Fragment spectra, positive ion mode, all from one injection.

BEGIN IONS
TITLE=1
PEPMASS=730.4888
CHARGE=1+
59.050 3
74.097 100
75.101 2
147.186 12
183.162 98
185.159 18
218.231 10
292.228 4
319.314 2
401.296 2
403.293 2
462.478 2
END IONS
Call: Low-mass fragments fit 74.097 C4H12N+. Candidate ion formulas, none certain: C42H68NO9+ (56% of fragment height). It comes off at 9.6 min.

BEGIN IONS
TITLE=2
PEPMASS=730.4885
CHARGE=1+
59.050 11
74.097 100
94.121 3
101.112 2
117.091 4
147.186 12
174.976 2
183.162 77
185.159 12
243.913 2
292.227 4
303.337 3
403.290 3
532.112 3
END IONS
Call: Low-mass fragments fit 74.097 C4H12N+. Candidate ion formulas, none certain: C42H68NO9+ (51% of fragment height). It comes off at 9.5 min.

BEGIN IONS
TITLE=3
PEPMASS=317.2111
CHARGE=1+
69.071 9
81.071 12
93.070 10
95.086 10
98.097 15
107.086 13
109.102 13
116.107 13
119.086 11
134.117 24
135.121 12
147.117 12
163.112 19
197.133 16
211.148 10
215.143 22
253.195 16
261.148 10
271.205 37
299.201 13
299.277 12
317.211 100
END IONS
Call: Ion C20H29O3+, likely [M+H]+ of C20H28O3; structure open. Estimated probability 0.84. It comes off at 9.8 min.
Possible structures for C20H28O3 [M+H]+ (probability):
  CC(C)C1C=CC2=C(CCC3C(C)(C(=O)O)CCCC23C)C1=O 0.07
  C=CC1(C)C=C2C(=O)CC3C(C)(C(=O)O)CCCC3(C)C2CC1 0.06
  C=CC1(C)CCC2=C(CCC3C(C)(C(=O)O)CCCC23C)C1=O 0.04
  C=CC1(C)CC2CCC3C(C)(C(=O)O)CCCC3(C)C2=CC1=O 0.04
  not listed 0.79
Peaks:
  69.071: C5H9+
  81.071: C6H9+
  93.070: C7H9+
  95.086: C7H11+
  107.086: C8H11+
  109.102: C8H13+
  119.086: C9H11+ (C11H18O3 lost)
  147.117: C11H15+ (C9H14O3 lost)
  163.112: C11H15O+ (C9H14O2 lost)
  197.133: C15H17+ (C5H12O3 lost)
  211.148: C16H19+ (C4H10O3 lost)
  215.143: C15H19O+ (C5H10O2 lost)
  253.195: C19H25+ (CH2O2 + H2O lost)
  299.201: C20H27O2+ (H2O lost)
  317.211: C20H29O3+ precursor

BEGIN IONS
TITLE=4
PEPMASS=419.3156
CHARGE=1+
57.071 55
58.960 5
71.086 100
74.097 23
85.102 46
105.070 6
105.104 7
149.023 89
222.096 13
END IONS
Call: Ion C26H43O4+, likely [M+H]+ of C26H42O4; structure open. Likely class: Benzene and substituted derivatives. Estimated probability 0.96. It comes off at 9.8 min.
Possible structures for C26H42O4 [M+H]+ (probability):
  Diisononyl phthalate, CC(C)CCCCCCOC(=O)c1ccccc1C(=O)OCCCCCCC(C)C 0.30
  Bis(3,5,5-trimethylhexyl) phthalate, CC(CCOC(=O)c1ccccc1C(=O)OCCC(C)CC(C)(C)C)CC(C)(C)C 0.05
  bis(2,4-dimethylheptyl) benzene-1,2-dicarboxylate, CCCC(C)CC(C)COC(=O)c1ccccc1C(=O)OCC(C)CC(C)CCC 0.03
  not listed 0.62
Peaks:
  57.071: C4H9+
  71.086: C5H11+
  85.102: C6H13+
  105.070: C8H9+
  149.023: C8H5O3+

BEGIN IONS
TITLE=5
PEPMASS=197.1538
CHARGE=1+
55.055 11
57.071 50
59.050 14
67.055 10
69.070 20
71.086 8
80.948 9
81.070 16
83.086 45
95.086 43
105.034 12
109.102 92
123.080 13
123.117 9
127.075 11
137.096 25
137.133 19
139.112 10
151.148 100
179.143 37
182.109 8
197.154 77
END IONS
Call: Ion C12H21O2+, likely [M+H]+ of C12H20O2; structure open. Estimated probability 0.80. It comes off at 9.6 min.
Peaks:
  55.055: C4H7+ (C8H14O2 lost)
  57.071: C4H9+ (C8H12O2 lost)
  59.050: C3H7O+ (C9H14O lost)
  67.055: C5H7+ (C7H14O2 lost)
  69.070: C5H9+ (C7H12O2 lost)
  71.086: C5H11+ (C7H10O2 lost)
  81.070: C6H9+ (C6H12O2 lost)
  83.086: C6H11+ (C6H10O2 lost)
  95.086: C7H11+ (C5H10O2 lost)
  109.102: C8H13+ (C4H8O2 lost)
  123.080: C8H11O+ (C4H10O lost)
  123.117: C9H15+ (C3H6O2 lost)
  127.075: C7H11O2+ (C5H10 lost)
  137.096: C9H13O+ (C3H8O lost)
  137.133: C10H17+ (C2H4O2 lost)
  139.112: C9H15O+ (C3H6O lost)
  151.148: C11H19+ (CH2O2 lost)
  179.143: C12H19O+ (H2O lost)
  197.154: C12H21O2+ precursor

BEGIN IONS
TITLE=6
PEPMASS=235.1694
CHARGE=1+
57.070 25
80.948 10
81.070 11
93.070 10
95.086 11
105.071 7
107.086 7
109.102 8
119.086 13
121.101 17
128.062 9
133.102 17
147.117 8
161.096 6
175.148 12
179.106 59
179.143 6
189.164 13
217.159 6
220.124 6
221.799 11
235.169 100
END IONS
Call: Ion C15H23O2+, likely [M+H]+ of C15H22O2; structure open. Estimated probability 0.84. It comes off at 9.7 min.
Possible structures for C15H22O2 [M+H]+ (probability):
  2,5-ditert-butylbenzoic acid, CC(C)(C)c1ccc(C(C)(C)C)c(C(=O)O)c1 0.04
  3,5-Ditert-butyl-4-hydroxybenzaldehyde, CC(C)(C)c1cc(C=O)cc(C(C)(C)C)c1O 0.04
  3,5-Di-tert-butylsalicylaldehyde, CC(C)(C)c1cc(C=O)c(O)c(C(C)(C)C)c1 0.04
  not listed 0.88
Peaks:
  57.070: C4H9+ (C11H14O2 lost)
  81.070: C6H9+ (C9H14O2 lost)
  93.070: C7H9+ (C8H14O2 lost)
  95.086: C7H11+ (C8H12O2 lost)
  105.071: C8H9+ (C7H14O2 lost)
  107.086: C8H11+ (C7H12O2 lost)
  109.102: C8H13+ (C7H10O2 lost)
  119.086: C9H11+ (C6H12O2 lost)
  121.101: C9H13+ (C6H10O2 lost)
  128.062: C10H8+•
  133.102: C10H13+ (C5H10O2 lost)
  147.117: C11H15+ (C4H8O2 lost)
  161.096: C11H13O+ (C4H10O lost)
  175.148: C13H19+ (C2H4O2 lost)
  179.106: C11H15O2+ (C4H8 lost)
  179.143: C12H19O+ (C3H4O lost)
  189.164: C14H21+ (CH2O2 lost)
  217.159: C15H21O+ (H2O lost)
  235.169: C15H23O2+ precursor

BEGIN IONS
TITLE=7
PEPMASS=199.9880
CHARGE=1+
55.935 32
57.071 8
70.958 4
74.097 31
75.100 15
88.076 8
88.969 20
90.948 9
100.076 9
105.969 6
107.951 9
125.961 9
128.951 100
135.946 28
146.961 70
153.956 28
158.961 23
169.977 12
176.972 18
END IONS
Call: Likely inorganic or metal-containing ion. Estimated probability 0.80. It comes off at 9.6 min.

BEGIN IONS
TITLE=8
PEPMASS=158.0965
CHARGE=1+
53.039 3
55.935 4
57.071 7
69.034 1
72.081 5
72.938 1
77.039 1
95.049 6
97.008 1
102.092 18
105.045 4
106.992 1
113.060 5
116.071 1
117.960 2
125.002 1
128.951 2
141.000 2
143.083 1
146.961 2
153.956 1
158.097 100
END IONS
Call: Ion formula probably C11H12N+. Possibly formed in the source. It comes off at 9.8 min.

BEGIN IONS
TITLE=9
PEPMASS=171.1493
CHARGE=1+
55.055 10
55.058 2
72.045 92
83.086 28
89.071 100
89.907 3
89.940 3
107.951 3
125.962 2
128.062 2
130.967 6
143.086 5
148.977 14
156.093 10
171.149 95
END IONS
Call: Ion C9H19N2O+, likely [M+H]+ of C9H18N2O; structure open. Estimated probability 0.89. It comes off at 9.6 min.
Possible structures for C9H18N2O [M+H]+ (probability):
  3-Cyclohexyl-1,1-dimethylurea, CN(C)C(=O)NC1CCCCC1 0.14
  not listed 0.86
Peaks:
  55.055: C4H7+ (C5H12N2O lost)
  72.045: C3H6NO+ (C6H13N lost)
  83.086: C6H11+ (C3H8N2O lost)
  89.071: C3H9N2O+ (C6H10 lost)
  171.149: C9H19N2O+ precursor

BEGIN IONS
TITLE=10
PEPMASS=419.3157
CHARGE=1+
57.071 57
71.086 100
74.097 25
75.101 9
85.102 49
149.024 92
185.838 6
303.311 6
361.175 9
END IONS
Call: Ion C26H43O4+, likely [M+H]+ of C26H42O4; structure open. Likely class: Benzene and substituted derivatives. Estimated probability 0.96. It comes off at 9.7 min.
Possible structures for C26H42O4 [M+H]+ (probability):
  Diisononyl phthalate, CC(C)CCCCCCOC(=O)c1ccccc1C(=O)OCCCCCCC(C)C 0.30
  Bis(3,5,5-trimethylhexyl) phthalate, CC(CCOC(=O)c1ccccc1C(=O)OCCC(C)CC(C)(C)C)CC(C)(C)C 0.05
  bis(2,4-dimethylheptyl) benzene-1,2-dicarboxylate, CCCC(C)CC(C)COC(=O)c1ccccc1C(=O)OCC(C)CC(C)CCC 0.03
  not listed 0.62
Peaks:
  57.071: C4H9+
  71.086: C5H11+
  85.102: C6H13+
  149.024: C8H5O3+

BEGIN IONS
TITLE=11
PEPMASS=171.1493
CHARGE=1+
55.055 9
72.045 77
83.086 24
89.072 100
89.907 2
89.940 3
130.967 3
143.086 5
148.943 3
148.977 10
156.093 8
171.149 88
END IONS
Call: Ion C9H19N2O+, likely [M+H]+ of C9H18N2O; structure open. Estimated probability 0.89. It comes off at 9.6 min.
Possible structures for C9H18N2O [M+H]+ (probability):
  3-Cyclohexyl-1,1-dimethylurea, CN(C)C(=O)NC1CCCCC1 0.14
  not listed 0.86
Peaks:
  55.055: C4H7+ (C5H12N2O lost)
  72.045: C3H6NO+ (C6H13N lost)
  83.086: C6H11+ (C3H8N2O lost)
  89.072: C3H9N2O+ (C6H10 lost)
  171.149: C9H19N2O+ precursor

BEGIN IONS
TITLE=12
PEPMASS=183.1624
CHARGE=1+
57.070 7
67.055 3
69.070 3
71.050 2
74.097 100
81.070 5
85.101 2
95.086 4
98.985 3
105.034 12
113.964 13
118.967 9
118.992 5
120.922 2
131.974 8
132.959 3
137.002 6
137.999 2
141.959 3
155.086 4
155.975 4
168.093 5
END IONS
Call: Low-mass fragments fit 74.097 C4H12N+. It comes off at 9.7 min.

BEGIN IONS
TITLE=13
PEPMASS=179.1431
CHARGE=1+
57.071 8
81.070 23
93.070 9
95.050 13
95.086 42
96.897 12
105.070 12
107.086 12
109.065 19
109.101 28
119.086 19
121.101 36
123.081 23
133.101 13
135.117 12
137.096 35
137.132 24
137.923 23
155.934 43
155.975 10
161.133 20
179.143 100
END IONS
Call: Ion C12H19O+, likely [M+H]+ of C12H18O; structure open. Estimated probability 0.73. It comes off at 9.5 min.
Peaks:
  57.071: C4H9+ (C8H10O lost)
  81.070: C6H9+ (C6H10O lost)
  93.070: C7H9+ (C5H10O lost)
  95.050: C6H7O+ (C6H12 lost)
  95.086: C7H11+ (C5H8O lost)
  105.070: C8H9+ (C4H10O lost)
  107.086: C8H11+ (C4H8O lost)
  109.065: C7H9O+ (C5H10 lost)
  109.101: C8H13+ (C4H6O lost)
  119.086: C9H11+ (C3H8O lost)
  121.101: C9H13+ (C3H6O lost)
  123.081: C8H11O+ (C4H8 lost)
  133.101: C10H13+ (C2H6O lost)
  135.117: C10H15+ (C2H4O lost)
  137.096: C9H13O+ (C3H6 lost)
  137.132: C10H17+ (C2H2O lost)
  161.133: C12H17+ (H2O lost)
  179.143: C12H19O+ precursor

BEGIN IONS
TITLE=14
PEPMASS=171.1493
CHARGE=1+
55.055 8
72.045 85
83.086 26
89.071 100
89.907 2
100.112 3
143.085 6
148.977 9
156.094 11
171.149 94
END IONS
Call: Ion C9H19N2O+, likely [M+H]+ of C9H18N2O; structure open. Estimated probability 0.89. It comes off at 9.7 min.
Possible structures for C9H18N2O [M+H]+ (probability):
  3-Cyclohexyl-1,1-dimethylurea, CN(C)C(=O)NC1CCCCC1 0.14
  not listed 0.86
Peaks:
  55.055: C4H7+ (C5H12N2O lost)
  72.045: C3H6NO+ (C6H13N lost)
  83.086: C6H11+ (C3H8N2O lost)
  89.071: C3H9N2O+ (C6H10 lost)
  171.149: C9H19N2O+ precursor

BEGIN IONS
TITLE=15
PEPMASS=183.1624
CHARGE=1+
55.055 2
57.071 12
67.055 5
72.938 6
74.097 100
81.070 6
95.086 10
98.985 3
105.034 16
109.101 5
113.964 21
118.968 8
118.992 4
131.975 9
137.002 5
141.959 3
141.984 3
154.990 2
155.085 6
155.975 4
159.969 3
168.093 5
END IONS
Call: Low-mass fragments fit 109.101 C8H13+, 74.097 C4H12N+. It comes off at 9.5 min.

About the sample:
Source given for the study: environmental samples
Acquired on: Q Exactive HF
Study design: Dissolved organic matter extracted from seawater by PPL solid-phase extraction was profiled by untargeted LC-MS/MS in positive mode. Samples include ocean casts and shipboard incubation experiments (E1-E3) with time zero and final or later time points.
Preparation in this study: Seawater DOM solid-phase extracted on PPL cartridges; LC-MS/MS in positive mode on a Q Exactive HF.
Setting: incubation experiment E1
Extract: PPL solid-phase extraction
Material: seawater dissolved organic matter
Method: LC-MS/MS positive mode, Q Exactive HF
Study: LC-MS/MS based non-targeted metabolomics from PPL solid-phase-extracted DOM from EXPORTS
